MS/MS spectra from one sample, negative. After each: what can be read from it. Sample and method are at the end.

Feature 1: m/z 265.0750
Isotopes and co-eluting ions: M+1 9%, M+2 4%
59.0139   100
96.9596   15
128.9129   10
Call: Best ion formula, uncertain: C10H17O6S-. (p = 0.83). Observed at 4.9 min. Collision energy 77.
Assigned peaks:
  m/z 59.0139 C2H3O2-
  m/z 96.9596 HO4S-

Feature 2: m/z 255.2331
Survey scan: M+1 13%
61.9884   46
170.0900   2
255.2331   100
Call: Composition C16H31O2-; not identified further. A better scan would help confirm this. Observed at 4.9 min. Collision energy 77.

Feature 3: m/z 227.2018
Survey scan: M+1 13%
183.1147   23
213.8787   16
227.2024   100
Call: Composition C14H27O2-; not identified further. A better scan would help confirm this. Observed at 4.8 min. Collision energy 77.

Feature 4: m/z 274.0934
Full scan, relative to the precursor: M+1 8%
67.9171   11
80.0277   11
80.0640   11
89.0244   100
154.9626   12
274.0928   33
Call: Tentatively CC(O)=NC1C2OCC(O2)C(O)C1OC(C)C(=O)O (C11H17NO7, [M-H]-). (p = 0.53). Observed at 5.0 min. Collision energy 77.
Chance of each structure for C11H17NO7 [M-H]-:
  CC(O)=NC1C2OCC(O2)C(O)C1OC(C)C(=O)O 53%
  CC(=O)NC1C2COC(O2)C(O)C1OC(C)C(=O)O 5%
  not listed 42%
Assigned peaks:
  m/z 80.0277 C5H4O-•
  m/z 89.0244 C3H5O3-
  m/z 274.0928 precursor

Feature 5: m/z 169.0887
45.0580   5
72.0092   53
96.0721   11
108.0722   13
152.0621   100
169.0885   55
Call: Neutral losses: NH3 to 152.0621. Observed at 5.0 min. Collision energy 77.

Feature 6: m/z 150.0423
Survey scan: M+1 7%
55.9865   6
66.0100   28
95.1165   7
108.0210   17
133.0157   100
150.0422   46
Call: Likely guanine, Nc1nc(O)c2[nH]cnc2n1 (C5H5N5O, [M-H]-). (p = 0.88). Observed at 5.0 min. Collision energy 77.
Chance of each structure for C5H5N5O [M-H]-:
  guanine, Nc1nc(O)c2[nH]cnc2n1 88%
  not listed 12%
Assigned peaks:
  m/z 108.0210 C4H2N3O-
  m/z 150.0422 precursor

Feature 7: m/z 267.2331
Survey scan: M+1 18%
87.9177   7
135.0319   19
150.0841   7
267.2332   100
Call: Best ion formula, uncertain: C17H31O2-. Observed at 4.9 min. Collision energy 77.

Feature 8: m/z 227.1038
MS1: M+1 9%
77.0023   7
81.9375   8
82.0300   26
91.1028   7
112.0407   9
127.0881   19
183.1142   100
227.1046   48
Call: Likely Pyroglutamylvaline, CC(C)C(NC(=O)C1CCC(=O)N1)C(=O)O or a close isomer (C10H16N2O4, [M-H]-). Likely class: Carboxylic acids and derivatives. (p = 0.84). Observed at 5.0 min. Collision energy 77.
Chance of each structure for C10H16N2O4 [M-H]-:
  Pyroglutamylvaline, CC(C)C(NC(=O)C1CCC(=O)N1)C(=O)O 84%
  2-[(5-oxopyrrolidine-2-carbonyl)amino]pentanoic acid, CCCC(NC(=O)C1CCC(=O)N1)C(=O)O 4%
  not listed 12%
Assigned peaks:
  m/z 82.0300 C4H4NO-
  m/z 112.0407 C5H6NO2-
  m/z 127.0881 C6H11N2O-
  m/z 183.1142 C9H15N2O2-
  m/z 227.1046 precursor

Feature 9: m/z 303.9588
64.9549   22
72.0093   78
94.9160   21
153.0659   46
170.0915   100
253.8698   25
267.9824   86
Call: Neutral losses: HCl to 267.9824. Observed at 5.0 min. Collision energy 77.

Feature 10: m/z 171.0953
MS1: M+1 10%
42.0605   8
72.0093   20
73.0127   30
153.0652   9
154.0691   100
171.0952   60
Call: Neutral losses: NH3 to 154.0691. Observed at 4.9 min. Collision energy 77.

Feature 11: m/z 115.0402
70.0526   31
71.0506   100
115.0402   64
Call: C5H7O3-; most likely C5H8O3 as [M-H]-. No structure assigned. A better scan would help confirm this. (p = 0.90). Observed at 4.9 min. Collision energy 77.
Chance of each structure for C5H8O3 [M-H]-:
  alpha-Ketoisovaleric acid, CC(C)C(=O)C(=O)O 27%
  4-hydroxypent-2-enoic acid, CC(O)C=CC(=O)O 6%
  3-hydroxypent-2-enoic acid, CCC(O)=CC(=O)O 5%
  not listed 62%
Assigned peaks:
  m/z 71.0506 C4H7O-
  m/z 115.0402 precursor

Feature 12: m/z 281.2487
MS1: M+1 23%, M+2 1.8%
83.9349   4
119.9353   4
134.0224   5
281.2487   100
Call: Composition C18H33O2-; not identified further. Observed at 4.9 min. Collision energy 77.

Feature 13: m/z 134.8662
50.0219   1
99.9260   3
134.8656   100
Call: Reads as inorganic or metal-containing ion. A better scan would help confirm this. (p = 0.78). Observed at 4.8 min. Collision energy 77.

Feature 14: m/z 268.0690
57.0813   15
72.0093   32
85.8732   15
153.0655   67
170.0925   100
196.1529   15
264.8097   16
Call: Neutral losses: H3PO4 to 170.0925. Observed at 5.0 min. Collision energy 77.

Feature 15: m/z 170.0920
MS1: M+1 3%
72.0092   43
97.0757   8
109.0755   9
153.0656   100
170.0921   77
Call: Neutral losses: NH3 to 153.0656. Observed at 4.8 min. Collision energy 77.

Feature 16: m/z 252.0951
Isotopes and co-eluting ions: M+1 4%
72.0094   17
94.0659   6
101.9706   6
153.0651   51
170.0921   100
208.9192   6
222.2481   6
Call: No confident match or formula. Observed at 4.9 min. Collision energy 77.

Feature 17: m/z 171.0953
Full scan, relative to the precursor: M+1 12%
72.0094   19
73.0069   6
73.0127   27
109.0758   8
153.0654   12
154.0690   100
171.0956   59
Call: Neutral losses: NH3 to 154.0690. Observed at 4.9 min. Collision energy 77.

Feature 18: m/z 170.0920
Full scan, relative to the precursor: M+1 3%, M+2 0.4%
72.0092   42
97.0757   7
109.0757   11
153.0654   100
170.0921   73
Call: Neutral losses: NH3 to 153.0654. Observed at 5.0 min. Collision energy 77.

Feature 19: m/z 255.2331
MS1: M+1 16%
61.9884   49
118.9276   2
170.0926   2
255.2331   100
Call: Composition C16H31O2-; not identified further. Observed at 5.0 min. Collision energy 77.

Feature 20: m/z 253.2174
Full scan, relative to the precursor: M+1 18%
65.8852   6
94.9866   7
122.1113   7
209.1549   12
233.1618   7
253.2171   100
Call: C16H29O2-; most likely C16H30O2 as [M-H]-. No structure assigned. Observed at 4.8 min. Collision energy 77.

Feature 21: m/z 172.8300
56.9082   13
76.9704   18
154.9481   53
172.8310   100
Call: Reads as inorganic or metal-containing ion. A better scan would help confirm this. (p = 0.78). Observed at 5.0 min. Collision energy 77.

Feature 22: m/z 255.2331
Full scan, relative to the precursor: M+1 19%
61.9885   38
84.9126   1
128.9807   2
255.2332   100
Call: Best ion formula, uncertain: C16H31O2-. Observed at 4.8 min. Collision energy 77.

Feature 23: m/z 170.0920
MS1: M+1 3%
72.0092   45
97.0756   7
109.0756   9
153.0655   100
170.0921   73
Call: Neutral losses: NH3 to 153.0655. Observed at 4.9 min. Collision energy 77.

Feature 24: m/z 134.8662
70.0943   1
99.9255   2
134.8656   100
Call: Reads as inorganic or metal-containing ion. A better scan would help confirm this. (p = 0.78). Observed at 4.9 min. Collision energy 77.

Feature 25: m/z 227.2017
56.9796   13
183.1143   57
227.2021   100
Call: Composition C14H27O2-; not identified further. A better scan would help confirm this. The spectrum may be mixed. Observed at 4.9 min. Collision energy 77.

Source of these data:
Instrument: Thermo Orbitrap Exploris 240
Preparation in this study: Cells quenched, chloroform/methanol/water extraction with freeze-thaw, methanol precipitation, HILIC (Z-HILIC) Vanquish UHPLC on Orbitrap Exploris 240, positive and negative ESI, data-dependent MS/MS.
Run type: pooled QC
Run details: material: Bacterial cells
Title: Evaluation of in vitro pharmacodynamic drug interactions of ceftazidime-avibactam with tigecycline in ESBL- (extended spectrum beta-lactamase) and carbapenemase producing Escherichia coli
